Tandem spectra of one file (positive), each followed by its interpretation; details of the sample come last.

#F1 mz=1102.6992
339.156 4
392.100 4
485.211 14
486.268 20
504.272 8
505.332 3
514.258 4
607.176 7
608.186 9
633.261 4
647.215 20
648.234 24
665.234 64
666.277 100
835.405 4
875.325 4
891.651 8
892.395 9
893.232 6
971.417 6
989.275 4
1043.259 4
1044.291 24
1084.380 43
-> Tentatively Aureobasidin A, CCC(C)C1NC(=O)C2CCCN2C(=O)C(Cc2ccccc2)N(C)C(=O)C(Cc2ccccc2)NC(=O)C(C(C)C)N(C)C(=O)C(C(C)CC)OC(=O)C(C(C)(C)O)N(C)C(=O)C(CC(C)C)NC(=O)C(C(C)C)N(C)C1=O or a related isomer (C60H92N8O11, [M+H]+). The selected precursor is its M+1 isotope peak. Estimated probability 0.52. RT 49.6 min. Energy setting: 35.

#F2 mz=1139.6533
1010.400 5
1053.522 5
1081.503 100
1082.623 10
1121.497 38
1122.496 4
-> Best ion formula, uncertain: C60H92KN8O11+. This ion alone may not settle the call. Some main peaks are unassigned, so the spectrum may be mixed. RT 49.6 min. Energy setting: 35.

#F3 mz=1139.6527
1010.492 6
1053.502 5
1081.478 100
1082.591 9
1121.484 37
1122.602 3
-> Best ion formula, uncertain: C60H92KN8O11+. This ion alone may not settle the call. Some main peaks are unassigned, so the spectrum may be mixed. RT 49.6 min. Energy setting: 35.

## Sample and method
Species named by the depositors: Spinacia oleracea
Mass spectrometer: LTQ-FT (Thermo Fisher Scientific)
This injection: treatment: no film; tissue: leaf; organism: Spinacia oleracea; cultivar: Nihon
